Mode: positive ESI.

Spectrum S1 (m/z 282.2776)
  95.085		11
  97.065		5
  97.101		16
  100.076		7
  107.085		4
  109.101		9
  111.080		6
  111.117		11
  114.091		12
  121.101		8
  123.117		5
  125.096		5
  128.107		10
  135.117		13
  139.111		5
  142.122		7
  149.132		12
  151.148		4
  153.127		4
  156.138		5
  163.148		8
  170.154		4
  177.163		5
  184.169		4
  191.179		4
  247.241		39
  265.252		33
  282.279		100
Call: Tentatively the lipid FA 18:1 amide (C18H35NO, [M+H]+). Estimated probability 0.53. Eluted at 4314 s.
Peak assignments: 282.279 = C18H36NO+ precursor; 265.252 = C18H33O+ (NH3 lost); 247.241 = C18H31+ (H2O + NH3 lost); 184.169 = C11H22NO+ (C7H14 lost); 170.154 = C10H20NO+ (C8H16 lost); 156.138 = C9H18NO+ (C9H18 lost); 153.127 = C10H17O+ (C8H19N lost); 151.148 = C11H19+ (C7H17NO lost); 149.132 = C11H17+ (C7H19NO lost); 142.122 = C8H16NO+ (C10H20 lost); 139.111 = C9H15O+ (C9H21N lost); 135.117 = C10H15+ (C8H21NO lost); 128.107 = C7H14NO+ (C11H22 lost); 125.096 = C8H13O+ (C10H23N lost); 123.117 = C9H15+ (C9H21NO lost); 121.101 = C9H13+ (C9H23NO lost); 114.091 = C6H12NO+ (C12H24 lost); 111.117 = C8H15+ (C10H21NO lost); 111.080 = C7H11O+ (C11H25N lost); 109.101 = C8H13+ (C10H23NO lost); 107.085 = C8H11+ (C10H25NO lost); 100.076 = C5H10NO+ (C13H26 lost); 97.101 = C7H13+ (C11H23NO lost); 97.065 = C6H9O+ (C12H27N lost); 95.085 = C7H11+ (C11H25NO lost)

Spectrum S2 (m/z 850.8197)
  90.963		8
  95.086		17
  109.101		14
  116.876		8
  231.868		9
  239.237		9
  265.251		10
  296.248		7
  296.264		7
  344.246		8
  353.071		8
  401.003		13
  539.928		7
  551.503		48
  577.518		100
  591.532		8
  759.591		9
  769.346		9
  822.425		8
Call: Fragments with one fitting formula: 109.101 C8H13+, 95.086 C7H11+. Formula: undetermined. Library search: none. Eluted at 4316 s.

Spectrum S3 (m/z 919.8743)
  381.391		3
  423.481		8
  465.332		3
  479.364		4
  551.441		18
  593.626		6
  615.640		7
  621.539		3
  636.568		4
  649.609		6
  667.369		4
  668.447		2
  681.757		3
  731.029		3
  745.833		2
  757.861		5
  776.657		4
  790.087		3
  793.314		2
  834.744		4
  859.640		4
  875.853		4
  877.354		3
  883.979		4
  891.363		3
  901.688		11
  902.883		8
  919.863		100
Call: Ion formula probably C58H115N2O5+. A better scan would help confirm this. Eluted at 4309 s.

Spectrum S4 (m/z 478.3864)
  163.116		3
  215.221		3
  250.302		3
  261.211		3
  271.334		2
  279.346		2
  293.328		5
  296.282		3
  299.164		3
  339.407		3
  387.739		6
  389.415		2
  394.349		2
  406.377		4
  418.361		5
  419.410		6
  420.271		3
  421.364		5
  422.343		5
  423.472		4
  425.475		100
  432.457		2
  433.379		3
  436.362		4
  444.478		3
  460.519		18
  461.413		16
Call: Ion formula probably C29H52NO4+. Some main peaks are unassigned, so the spectrum may be mixed. Eluted at 4314 s.

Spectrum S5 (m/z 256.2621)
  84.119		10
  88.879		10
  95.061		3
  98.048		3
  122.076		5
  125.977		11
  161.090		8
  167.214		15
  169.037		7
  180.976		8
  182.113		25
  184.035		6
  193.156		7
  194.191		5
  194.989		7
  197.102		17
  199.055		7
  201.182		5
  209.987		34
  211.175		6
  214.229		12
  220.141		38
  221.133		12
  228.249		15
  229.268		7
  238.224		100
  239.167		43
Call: Ion formula probably C16H34NO+. A better scan would help confirm this. Some main peaks are unassigned, so the spectrum may be mixed. Eluted at 4312 s.

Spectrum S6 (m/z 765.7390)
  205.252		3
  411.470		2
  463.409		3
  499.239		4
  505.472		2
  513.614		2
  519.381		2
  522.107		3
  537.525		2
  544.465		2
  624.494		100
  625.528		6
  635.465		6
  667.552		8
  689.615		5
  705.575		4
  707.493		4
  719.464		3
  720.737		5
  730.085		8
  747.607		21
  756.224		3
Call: Ion formula probably C48H97N2O4+. Another ion of the same compound would help confirm this. Eluted at 4327 s.

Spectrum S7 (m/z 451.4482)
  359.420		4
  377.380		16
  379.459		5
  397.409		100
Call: Ion formula probably C30H59O2+. A better scan would help confirm this. Some main peaks are unassigned, so the spectrum may be mixed. Eluted at 4303 s.

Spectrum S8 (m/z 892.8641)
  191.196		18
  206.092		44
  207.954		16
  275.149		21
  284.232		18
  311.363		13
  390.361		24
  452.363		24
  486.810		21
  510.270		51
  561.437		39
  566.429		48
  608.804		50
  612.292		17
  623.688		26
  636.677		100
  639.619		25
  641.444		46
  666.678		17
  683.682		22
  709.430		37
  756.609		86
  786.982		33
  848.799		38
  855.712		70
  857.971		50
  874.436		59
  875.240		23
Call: Ion formula probably C57H114NO5+. Eluted at 4326 s.

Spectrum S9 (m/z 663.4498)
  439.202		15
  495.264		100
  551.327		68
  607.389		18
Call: Likely Tris(2,4-di-tert-butylphenyl)phosphate, CC(C)(C)c1ccc(OP(=O)(Oc2ccc(C(C)(C)C)cc2C(C)(C)C)Oc2ccc(C(C)(C)C)cc2C(C)(C)C)c(C(C)(C)C)c1 (C42H63O4P, [M+H]+). Class: Organic phosphoric acids and derivatives. Estimated probability 0.80. Eluted at 4327 s.
Candidates for C42H63O4P [M+H]+, with the chance of each: Tris(2,4-di-tert-butylphenyl)phosphate, CC(C)(C)c1ccc(OP(=O)(Oc2ccc(C(C)(C)C)cc2C(C)(C)C)Oc2ccc(C(C)(C)C)cc2C(C)(C)C)c(C(C)(C)C)c1 80%; tris(3,5-ditert-butylphenyl) phosphate, CC(C)(C)c1cc(OP(=O)(Oc2cc(C(C)(C)C)cc(C(C)(C)C)c2)Oc2cc(C(C)(C)C)cc(C(C)(C)C)c2)cc(C(C)(C)C)c1 4%; other 16%
Peak assignments: 607.389 = C38H56O4P+ (C4H8 lost); 551.327 = C34H48O4P+ (C8H16 lost); 495.264 = C30H40O4P+ (C12H24 lost); 439.202 = C26H32O4P+

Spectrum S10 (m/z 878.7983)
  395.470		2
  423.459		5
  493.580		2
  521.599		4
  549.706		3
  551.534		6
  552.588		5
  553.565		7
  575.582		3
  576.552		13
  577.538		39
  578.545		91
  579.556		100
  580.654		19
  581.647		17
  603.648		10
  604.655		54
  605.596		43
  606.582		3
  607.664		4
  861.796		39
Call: Ion formula probably C55H106NO6+. What was isolated is the M+2 isotope of that ion. Eluted at 4296 s.

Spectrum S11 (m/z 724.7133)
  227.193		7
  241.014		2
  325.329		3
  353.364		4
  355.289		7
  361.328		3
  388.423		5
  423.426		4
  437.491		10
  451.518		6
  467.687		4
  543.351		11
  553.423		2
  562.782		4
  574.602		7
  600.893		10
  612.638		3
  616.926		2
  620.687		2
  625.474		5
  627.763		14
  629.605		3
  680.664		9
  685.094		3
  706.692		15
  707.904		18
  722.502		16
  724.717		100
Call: Ion formula probably C46H94NO4+. A better scan would help confirm this. Eluted at 4320 s.

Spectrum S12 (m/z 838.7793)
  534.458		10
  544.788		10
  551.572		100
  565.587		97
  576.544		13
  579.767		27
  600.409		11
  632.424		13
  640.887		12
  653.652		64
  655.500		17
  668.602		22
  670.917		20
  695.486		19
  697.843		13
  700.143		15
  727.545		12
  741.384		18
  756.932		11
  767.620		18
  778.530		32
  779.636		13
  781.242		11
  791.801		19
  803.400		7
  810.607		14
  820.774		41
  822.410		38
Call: Ion formula probably C52H104NO6+. Eluted at 4310 s.

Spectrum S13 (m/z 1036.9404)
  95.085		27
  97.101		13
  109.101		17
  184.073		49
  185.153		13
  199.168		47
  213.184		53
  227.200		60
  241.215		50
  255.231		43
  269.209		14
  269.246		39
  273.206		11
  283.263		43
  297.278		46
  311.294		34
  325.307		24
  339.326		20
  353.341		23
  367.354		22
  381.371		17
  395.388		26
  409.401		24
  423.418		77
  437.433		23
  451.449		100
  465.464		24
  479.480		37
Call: Fragments with one fitting formula: 109.101 C8H13+, 97.101 C7H13+, 95.085 C7H11+. Formula: undetermined. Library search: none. Eluted at 4320 s.

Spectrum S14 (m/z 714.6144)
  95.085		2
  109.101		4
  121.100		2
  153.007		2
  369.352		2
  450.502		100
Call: Ion formula probably C49H80NO2+. Estimated probability 0.60. Eluted at 4323 s.
Peak assignments: 450.502 = C31H64N+; 109.101 = C8H13+

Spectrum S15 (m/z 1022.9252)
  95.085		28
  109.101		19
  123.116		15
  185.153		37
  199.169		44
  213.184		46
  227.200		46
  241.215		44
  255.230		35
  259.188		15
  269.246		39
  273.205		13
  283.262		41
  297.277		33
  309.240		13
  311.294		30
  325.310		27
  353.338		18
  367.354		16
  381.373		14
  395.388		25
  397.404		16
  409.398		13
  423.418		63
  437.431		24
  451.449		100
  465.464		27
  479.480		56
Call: Ion formula probably C63H124NO8+. A better scan would help confirm this. Estimated probability 0.72. Eluted at 4305 s.
Peak assignments: 479.480 = C32H63O2+; 465.464 = C31H61O2+; 451.449 = C30H59O2+; 423.418 = C28H55O2+; 397.404 = C26H53O2+; 395.388 = C26H51O2+; 381.373 = C25H49O2+; 325.310 = C21H41O2+; 311.294 = C20H39O2+; 309.240 = C19H33O3+; 297.277 = C19H37O2+; 283.262 = C18H35O2+; 273.205 = C15H29O4+; 269.246 = C17H33O2+; 255.230 = C16H31O2+; 241.215 = C15H29O2+; 227.200 = C14H27O2+; 213.184 = C13H25O2+; 199.169 = C12H23O2+; 185.153 = C11H21O2+; 123.116 = C9H15+; 109.101 = C8H13+; 95.085 = C7H11+

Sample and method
Sample origin: Mus musculus
Instrument: LTQ Orbitrap Velos
Study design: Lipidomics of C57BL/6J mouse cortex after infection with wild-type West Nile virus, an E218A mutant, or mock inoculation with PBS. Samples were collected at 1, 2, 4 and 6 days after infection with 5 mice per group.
Extract: MPLEx chloroform/methanol, lipid phase
Material: brain cortex
Time: 4 days
Strain: C57BL/6J
Method: LC-MS/MS lipidomics, positive mode, C18 150 mm
Treatment: wild-type West Nile virus
Dataset: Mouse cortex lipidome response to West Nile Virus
